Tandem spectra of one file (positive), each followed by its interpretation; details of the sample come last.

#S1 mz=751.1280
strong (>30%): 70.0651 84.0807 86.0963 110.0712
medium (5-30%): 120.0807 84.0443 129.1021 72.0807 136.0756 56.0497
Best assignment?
Low-mass fragments fit 136.0756 C8H10NO+, 110.0712 C5H8N3+, 86.0963 C5H12N+, 84.0807 C5H10N+, 84.0443 C4H6NO+, 72.0807 C4H10N+, 70.0651 C4H8N+, 56.0497 C3H6N+. Commonly read as 110.0712 (histidine immonium), 86.0963 (leucine or isoleucine immonium), 84.0807 (lysine or pipecolate immonium), though other structures fit. Eluted at 4.9 min.

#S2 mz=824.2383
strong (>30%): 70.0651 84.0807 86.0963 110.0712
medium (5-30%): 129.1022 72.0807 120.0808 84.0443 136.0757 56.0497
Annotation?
Low-mass fragments fit 136.0757 C8H10NO+, 110.0712 C5H8N3+, 86.0963 C5H12N+, 84.0807 C5H10N+, 84.0443 C4H6NO+, 72.0807 C4H10N+, 70.0651 C4H8N+, 56.0497 C3H6N+. Commonly read as 136.0757 (tyrosine immonium), 110.0712 (histidine immonium), 86.0963 (leucine or isoleucine immonium), though other structures fit. Eluted at 4.9 min.

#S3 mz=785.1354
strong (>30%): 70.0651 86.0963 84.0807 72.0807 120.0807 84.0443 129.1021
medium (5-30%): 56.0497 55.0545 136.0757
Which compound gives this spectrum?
Low-mass fragments fit 136.0757 C8H10NO+, 86.0963 C5H12N+, 84.0807 C5H10N+, 84.0443 C4H6NO+, 72.0807 C4H10N+, 70.0651 C4H8N+, 56.0497 C3H6N+, 55.0545 C4H7+. Commonly read as 136.0757 (tyrosine immonium), 86.0963 (leucine or isoleucine immonium), 84.0807 (lysine or pipecolate immonium), though other structures fit. Eluted at 4.9 min.

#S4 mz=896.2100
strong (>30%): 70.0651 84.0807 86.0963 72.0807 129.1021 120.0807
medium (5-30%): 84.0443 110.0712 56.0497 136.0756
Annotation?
Low-mass fragments fit 136.0756 C8H10NO+, 110.0712 C5H8N3+, 86.0963 C5H12N+, 84.0807 C5H10N+, 84.0443 C4H6NO+, 72.0807 C4H10N+, 70.0651 C4H8N+, 56.0497 C3H6N+. Commonly read as 136.0756 (tyrosine immonium), 110.0712 (histidine immonium), 86.0963 (leucine or isoleucine immonium), though other structures fit. Eluted at 4.9 min.

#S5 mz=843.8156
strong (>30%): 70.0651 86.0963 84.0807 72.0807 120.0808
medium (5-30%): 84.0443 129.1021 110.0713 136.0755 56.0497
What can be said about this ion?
Low-mass fragments fit 136.0755 C8H10NO+, 110.0713 C5H8N3+, 86.0963 C5H12N+, 84.0807 C5H10N+, 84.0443 C4H6NO+, 72.0807 C4H10N+, 70.0651 C4H8N+, 56.0497 C3H6N+. Commonly read as 136.0755 (tyrosine immonium), 110.0713 (histidine immonium), 86.0963 (leucine or isoleucine immonium), though other structures fit. Eluted at 4.9 min.

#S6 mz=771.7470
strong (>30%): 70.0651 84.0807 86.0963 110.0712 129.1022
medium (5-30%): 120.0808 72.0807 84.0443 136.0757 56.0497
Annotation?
Low-mass fragments fit 136.0757 C8H10NO+, 110.0712 C5H8N3+, 86.0963 C5H12N+, 84.0807 C5H10N+, 84.0443 C4H6NO+, 72.0807 C4H10N+, 70.0651 C4H8N+, 56.0497 C3H6N+. Commonly read as 136.0757 (tyrosine immonium), 110.0712 (histidine immonium), 86.0963 (leucine or isoleucine immonium), though other structures fit. Eluted at 4.9 min.

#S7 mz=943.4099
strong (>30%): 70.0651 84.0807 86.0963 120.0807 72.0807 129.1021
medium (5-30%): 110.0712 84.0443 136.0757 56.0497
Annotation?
Low-mass fragments fit 136.0757 C8H10NO+, 110.0712 C5H8N3+, 86.0963 C5H12N+, 84.0807 C5H10N+, 84.0443 C4H6NO+, 72.0807 C4H10N+, 70.0651 C4H8N+, 56.0497 C3H6N+. Commonly read as 136.0757 (tyrosine immonium), 110.0712 (histidine immonium), 86.0963 (leucine or isoleucine immonium), though other structures fit. Eluted at 5.0 min.

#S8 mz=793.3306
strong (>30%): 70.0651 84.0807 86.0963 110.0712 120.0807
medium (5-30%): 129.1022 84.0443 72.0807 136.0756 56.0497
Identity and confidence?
Low-mass fragments fit 136.0756 C8H10NO+, 110.0712 C5H8N3+, 86.0963 C5H12N+, 84.0807 C5H10N+, 84.0443 C4H6NO+, 72.0807 C4H10N+, 70.0651 C4H8N+, 56.0497 C3H6N+. Commonly read as 110.0712 (histidine immonium), 86.0963 (leucine or isoleucine immonium), 84.0807 (lysine or pipecolate immonium), though other structures fit. Eluted at 5.0 min.

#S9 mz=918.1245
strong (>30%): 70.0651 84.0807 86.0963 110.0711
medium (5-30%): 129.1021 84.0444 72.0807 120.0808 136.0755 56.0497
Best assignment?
Low-mass fragments fit 136.0755 C8H10NO+, 110.0711 C5H8N3+, 86.0963 C5H12N+, 84.0807 C5H10N+, 84.0444 C4H6NO+, 72.0807 C4H10N+, 70.0651 C4H8N+, 56.0497 C3H6N+. Commonly read as 136.0755 (tyrosine immonium), 110.0711 (histidine immonium), 86.0963 (leucine or isoleucine immonium), though other structures fit. Eluted at 5.0 min.

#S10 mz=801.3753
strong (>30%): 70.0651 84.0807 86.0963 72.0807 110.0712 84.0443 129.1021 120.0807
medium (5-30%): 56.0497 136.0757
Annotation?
Low-mass fragments fit 136.0757 C8H10NO+, 110.0712 C5H8N3+, 86.0963 C5H12N+, 84.0807 C5H10N+, 84.0443 C4H6NO+, 72.0807 C4H10N+, 70.0651 C4H8N+, 56.0497 C3H6N+. Commonly read as 136.0757 (tyrosine immonium), 110.0712 (histidine immonium), 86.0963 (leucine or isoleucine immonium), though other structures fit. Eluted at 5.0 min.

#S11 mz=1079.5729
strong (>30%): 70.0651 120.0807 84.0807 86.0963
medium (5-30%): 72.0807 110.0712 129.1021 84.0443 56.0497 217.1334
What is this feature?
Low-mass fragments fit 110.0712 C5H8N3+, 86.0963 C5H12N+, 84.0807 C5H10N+, 84.0443 C4H6NO+, 72.0807 C4H10N+, 70.0651 C4H8N+, 56.0497 C3H6N+. Commonly read as 110.0712 (histidine immonium), 86.0963 (leucine or isoleucine immonium), 84.0807 (lysine or pipecolate immonium), though other structures fit. Eluted at 5.0 min.

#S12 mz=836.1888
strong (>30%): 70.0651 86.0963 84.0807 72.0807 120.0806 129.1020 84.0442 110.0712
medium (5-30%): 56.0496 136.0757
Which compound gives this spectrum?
Low-mass fragments fit 136.0757 C8H10NO+, 110.0712 C5H8N3+, 86.0963 C5H12N+, 84.0807 C5H10N+, 84.0442 C4H6NO+, 72.0807 C4H10N+, 70.0651 C4H8N+, 56.0496 C3H6N+. Commonly read as 136.0757 (tyrosine immonium), 110.0712 (histidine immonium), 86.0963 (leucine or isoleucine immonium), though other structures fit. Eluted at 5.0 min.

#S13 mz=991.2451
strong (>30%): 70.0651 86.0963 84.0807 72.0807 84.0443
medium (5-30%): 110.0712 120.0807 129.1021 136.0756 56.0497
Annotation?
Low-mass fragments fit 136.0756 C8H10NO+, 110.0712 C5H8N3+, 86.0963 C5H12N+, 84.0807 C5H10N+, 84.0443 C4H6NO+, 72.0807 C4H10N+, 70.0651 C4H8N+, 56.0497 C3H6N+. Commonly read as 136.0756 (tyrosine immonium), 110.0712 (histidine immonium), 86.0963 (leucine or isoleucine immonium), though other structures fit. Eluted at 5.0 min.

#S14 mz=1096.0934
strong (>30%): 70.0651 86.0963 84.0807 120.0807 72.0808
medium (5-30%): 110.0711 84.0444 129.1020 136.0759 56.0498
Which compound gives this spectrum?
Low-mass fragments fit 136.0759 C8H10NO+, 110.0711 C5H8N3+, 86.0963 C5H12N+, 84.0807 C5H10N+, 84.0444 C4H6NO+, 72.0808 C4H10N+, 70.0651 C4H8N+, 56.0498 C3H6N+. Commonly read as 136.0759 (tyrosine immonium), 110.0711 (histidine immonium), 86.0963 (leucine or isoleucine immonium), though other structures fit. Eluted at 5.1 min.

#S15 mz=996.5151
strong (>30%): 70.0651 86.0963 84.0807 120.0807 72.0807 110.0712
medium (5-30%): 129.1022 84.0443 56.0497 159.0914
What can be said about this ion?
Low-mass fragments fit 159.0914 C10H11N2+, 110.0712 C5H8N3+, 86.0963 C5H12N+, 84.0807 C5H10N+, 84.0443 C4H6NO+, 72.0807 C4H10N+, 70.0651 C4H8N+, 56.0497 C3H6N+. Commonly read as 110.0712 (histidine immonium), 86.0963 (leucine or isoleucine immonium), 84.0807 (lysine or pipecolate immonium), though other structures fit. Eluted at 5.1 min.

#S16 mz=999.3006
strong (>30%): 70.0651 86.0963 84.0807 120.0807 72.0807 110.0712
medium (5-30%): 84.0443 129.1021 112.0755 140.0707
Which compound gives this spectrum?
Low-mass fragments fit 140.0707 C7H10NO2+, 112.0755 C6H10NO+, 110.0712 C5H8N3+, 86.0963 C5H12N+, 84.0807 C5H10N+, 84.0443 C4H6NO+, 72.0807 C4H10N+, 70.0651 C4H8N+. Commonly read as 110.0712 (histidine immonium), 86.0963 (leucine or isoleucine immonium), 84.0807 (lysine or pipecolate immonium), though other structures fit. Eluted at 5.1 min.

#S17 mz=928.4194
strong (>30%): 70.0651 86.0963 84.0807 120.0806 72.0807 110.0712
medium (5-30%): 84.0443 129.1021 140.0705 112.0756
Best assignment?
Low-mass fragments fit 140.0705 C7H10NO2+, 112.0756 C6H10NO+, 110.0712 C5H8N3+, 86.0963 C5H12N+, 84.0807 C5H10N+, 84.0443 C4H6NO+, 72.0807 C4H10N+, 70.0651 C4H8N+. Commonly read as 110.0712 (histidine immonium), 86.0963 (leucine or isoleucine immonium), 84.0807 (lysine or pipecolate immonium), though other structures fit. Eluted at 5.1 min.

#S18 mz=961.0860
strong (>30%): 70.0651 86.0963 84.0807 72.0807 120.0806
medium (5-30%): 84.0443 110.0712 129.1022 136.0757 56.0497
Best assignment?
Low-mass fragments fit 136.0757 C8H10NO+, 110.0712 C5H8N3+, 86.0963 C5H12N+, 84.0807 C5H10N+, 84.0443 C4H6NO+, 72.0807 C4H10N+, 70.0651 C4H8N+, 56.0497 C3H6N+. Commonly read as 136.0757 (tyrosine immonium), 110.0712 (histidine immonium), 86.0963 (leucine or isoleucine immonium), though other structures fit. Eluted at 5.1 min.

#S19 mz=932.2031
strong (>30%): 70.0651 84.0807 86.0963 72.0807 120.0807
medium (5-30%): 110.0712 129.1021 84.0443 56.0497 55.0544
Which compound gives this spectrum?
Low-mass fragments fit 110.0712 C5H8N3+, 86.0963 C5H12N+, 84.0807 C5H10N+, 84.0443 C4H6NO+, 72.0807 C4H10N+, 70.0651 C4H8N+, 56.0497 C3H6N+, 55.0544 C4H7+. Commonly read as 110.0712 (histidine immonium), 86.0963 (leucine or isoleucine immonium), 84.0807 (lysine or pipecolate immonium), though other structures fit. Eluted at 5.1 min.

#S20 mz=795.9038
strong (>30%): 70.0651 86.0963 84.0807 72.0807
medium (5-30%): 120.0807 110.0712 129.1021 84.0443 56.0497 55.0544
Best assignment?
Low-mass fragments fit 110.0712 C5H8N3+, 86.0963 C5H12N+, 84.0807 C5H10N+, 84.0443 C4H6NO+, 72.0807 C4H10N+, 70.0651 C4H8N+, 56.0497 C3H6N+, 55.0544 C4H7+. Commonly read as 110.0712 (histidine immonium), 86.0963 (leucine or isoleucine immonium), 84.0807 (lysine or pipecolate immonium), though other structures fit. Eluted at 5.1 min.

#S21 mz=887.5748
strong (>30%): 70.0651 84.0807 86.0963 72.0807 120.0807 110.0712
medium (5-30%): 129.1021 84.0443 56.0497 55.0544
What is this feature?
Low-mass fragments fit 110.0712 C5H8N3+, 86.0963 C5H12N+, 84.0807 C5H10N+, 84.0443 C4H6NO+, 72.0807 C4H10N+, 70.0651 C4H8N+, 56.0497 C3H6N+, 55.0544 C4H7+. Commonly read as 110.0712 (histidine immonium), 86.0963 (leucine or isoleucine immonium), 84.0807 (lysine or pipecolate immonium), though other structures fit. Eluted at 5.1 min.

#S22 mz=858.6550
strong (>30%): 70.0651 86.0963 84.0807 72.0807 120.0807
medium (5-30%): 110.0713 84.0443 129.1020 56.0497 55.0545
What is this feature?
Low-mass fragments fit 110.0713 C5H8N3+, 86.0963 C5H12N+, 84.0807 C5H10N+, 84.0443 C4H6NO+, 72.0807 C4H10N+, 70.0651 C4H8N+, 56.0497 C3H6N+, 55.0545 C4H7+. Commonly read as 110.0713 (histidine immonium), 86.0963 (leucine or isoleucine immonium), 84.0807 (lysine or pipecolate immonium), though other structures fit. Eluted at 5.2 min.

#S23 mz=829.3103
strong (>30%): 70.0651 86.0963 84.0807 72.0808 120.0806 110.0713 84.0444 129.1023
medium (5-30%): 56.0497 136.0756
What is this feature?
Low-mass fragments fit 136.0756 C8H10NO+, 86.0963 C5H12N+, 84.0807 C5H10N+, 84.0444 C4H6NO+, 72.0808 C4H10N+, 70.0651 C4H8N+, 56.0497 C3H6N+. Commonly read as 86.0963 (leucine or isoleucine immonium), 84.0807 (lysine or pipecolate immonium), 84.0444 (glutamate or glutamine fragment), though other structures fit. Eluted at 5.2 min.

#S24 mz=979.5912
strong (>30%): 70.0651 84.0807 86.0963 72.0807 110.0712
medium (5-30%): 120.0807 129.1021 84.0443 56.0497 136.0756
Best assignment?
Low-mass fragments fit 136.0756 C8H10NO+, 110.0712 C5H8N3+, 86.0963 C5H12N+, 84.0807 C5H10N+, 84.0443 C4H6NO+, 72.0807 C4H10N+, 70.0651 C4H8N+, 56.0497 C3H6N+. Commonly read as 110.0712 (histidine immonium), 86.0963 (leucine or isoleucine immonium), 84.0807 (lysine or pipecolate immonium), though other structures fit. Eluted at 5.2 min.

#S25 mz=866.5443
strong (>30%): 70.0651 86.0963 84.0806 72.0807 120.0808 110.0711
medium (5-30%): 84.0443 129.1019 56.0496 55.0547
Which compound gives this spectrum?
Low-mass fragments fit 110.0711 C5H8N3+, 86.0963 C5H12N+, 84.0806 C5H10N+, 84.0443 C4H6NO+, 72.0807 C4H10N+, 70.0651 C4H8N+, 56.0496 C3H6N+, 55.0547 C4H7+. Commonly read as 110.0711 (histidine immonium), 86.0963 (leucine or isoleucine immonium), 84.0806 (lysine or pipecolate immonium), though other structures fit. Eluted at 5.2 min.

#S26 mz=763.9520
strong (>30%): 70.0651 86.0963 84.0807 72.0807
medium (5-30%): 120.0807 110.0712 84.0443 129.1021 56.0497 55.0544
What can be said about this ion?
Low-mass fragments fit 110.0712 C5H8N3+, 86.0963 C5H12N+, 84.0807 C5H10N+, 84.0443 C4H6NO+, 72.0807 C4H10N+, 70.0651 C4H8N+, 56.0497 C3H6N+, 55.0544 C4H7+. Commonly read as 110.0712 (histidine immonium), 86.0963 (leucine or isoleucine immonium), 84.0807 (lysine or pipecolate immonium), though other structures fit. Eluted at 5.2 min.

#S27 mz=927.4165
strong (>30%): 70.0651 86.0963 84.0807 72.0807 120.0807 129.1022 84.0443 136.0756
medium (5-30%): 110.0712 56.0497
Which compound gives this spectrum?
Low-mass fragments fit 136.0756 C8H10NO+, 110.0712 C5H8N3+, 86.0963 C5H12N+, 84.0807 C5H10N+, 84.0443 C4H6NO+, 72.0807 C4H10N+, 70.0651 C4H8N+, 56.0497 C3H6N+. Commonly read as 136.0756 (tyrosine immonium), 110.0712 (histidine immonium), 86.0963 (leucine or isoleucine immonium), though other structures fit. Eluted at 5.2 min.

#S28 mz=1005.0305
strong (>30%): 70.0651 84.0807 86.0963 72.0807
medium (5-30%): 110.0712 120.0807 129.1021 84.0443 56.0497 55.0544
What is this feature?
Low-mass fragments fit 110.0712 C5H8N3+, 86.0963 C5H12N+, 84.0807 C5H10N+, 84.0443 C4H6NO+, 72.0807 C4H10N+, 70.0651 C4H8N+, 56.0497 C3H6N+, 55.0544 C4H7+. Commonly read as 110.0712 (histidine immonium), 86.0963 (leucine or isoleucine immonium), 84.0807 (lysine or pipecolate immonium), though other structures fit. Eluted at 5.2 min.

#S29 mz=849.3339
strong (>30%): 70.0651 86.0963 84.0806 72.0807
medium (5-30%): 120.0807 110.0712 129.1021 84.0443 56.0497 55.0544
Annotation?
Low-mass fragments fit 110.0712 C5H8N3+, 86.0963 C5H12N+, 84.0806 C5H10N+, 84.0443 C4H6NO+, 72.0807 C4H10N+, 70.0651 C4H8N+, 56.0497 C3H6N+, 55.0544 C4H7+. Commonly read as 110.0712 (histidine immonium), 86.0963 (leucine or isoleucine immonium), 84.0806 (lysine or pipecolate immonium), though other structures fit. Eluted at 5.2 min.

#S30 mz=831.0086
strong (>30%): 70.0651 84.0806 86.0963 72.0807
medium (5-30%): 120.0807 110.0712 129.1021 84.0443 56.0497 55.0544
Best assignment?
Low-mass fragments fit 110.0712 C5H8N3+, 86.0963 C5H12N+, 84.0806 C5H10N+, 84.0443 C4H6NO+, 72.0807 C4H10N+, 70.0651 C4H8N+, 56.0497 C3H6N+, 55.0544 C4H7+. Commonly read as 110.0712 (histidine immonium), 86.0963 (leucine or isoleucine immonium), 84.0806 (lysine or pipecolate immonium), though other structures fit. Eluted at 5.2 min.

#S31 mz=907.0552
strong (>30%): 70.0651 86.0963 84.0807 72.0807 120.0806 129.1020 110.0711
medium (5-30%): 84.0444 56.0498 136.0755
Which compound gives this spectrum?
Low-mass fragments fit 136.0755 C8H10NO+, 110.0711 C5H8N3+, 86.0963 C5H12N+, 84.0807 C5H10N+, 84.0444 C4H6NO+, 72.0807 C4H10N+, 70.0651 C4H8N+, 56.0498 C3H6N+. Commonly read as 110.0711 (histidine immonium), 86.0963 (leucine or isoleucine immonium), 84.0807 (lysine or pipecolate immonium), though other structures fit. Eluted at 5.2 min.

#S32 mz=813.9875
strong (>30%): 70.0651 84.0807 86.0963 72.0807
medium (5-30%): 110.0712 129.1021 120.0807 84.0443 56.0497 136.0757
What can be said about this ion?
Low-mass fragments fit 136.0757 C8H10NO+, 110.0712 C5H8N3+, 86.0963 C5H12N+, 84.0807 C5H10N+, 84.0443 C4H6NO+, 72.0807 C4H10N+, 70.0651 C4H8N+, 56.0497 C3H6N+. Commonly read as 110.0712 (histidine immonium), 84.0807 (lysine or pipecolate immonium), 84.0443 (glutamate or glutamine fragment), though other structures fit. Eluted at 5.2 min.

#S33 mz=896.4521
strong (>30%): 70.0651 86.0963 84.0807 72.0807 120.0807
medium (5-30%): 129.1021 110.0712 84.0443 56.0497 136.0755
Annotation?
Low-mass fragments fit 136.0755 C8H10NO+, 110.0712 C5H8N3+, 86.0963 C5H12N+, 84.0807 C5H10N+, 84.0443 C4H6NO+, 72.0807 C4H10N+, 70.0651 C4H8N+, 56.0497 C3H6N+. Commonly read as 110.0712 (histidine immonium), 86.0963 (leucine or isoleucine immonium), 84.0807 (lysine or pipecolate immonium), though other structures fit. Eluted at 5.2 min.

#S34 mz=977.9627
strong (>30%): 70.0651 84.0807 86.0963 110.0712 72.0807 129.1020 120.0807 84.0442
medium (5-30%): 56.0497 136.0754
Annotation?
Low-mass fragments fit 136.0754 C8H10NO+, 110.0712 C5H8N3+, 86.0963 C5H12N+, 84.0807 C5H10N+, 84.0442 C4H6NO+, 72.0807 C4H10N+, 70.0651 C4H8N+, 56.0497 C3H6N+. Commonly read as 136.0754 (tyrosine immonium), 110.0712 (histidine immonium), 86.0963 (leucine or isoleucine immonium), though other structures fit. Eluted at 5.2 min.

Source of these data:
Organism: Mus musculus
Acquired on: Q Exactive
Material: liver
Genotype: Baat knockout
Extract: 70% methanol
Data set: BAAT knockout mouse metabolome
Tags: Mouse, bile acid, BAAT
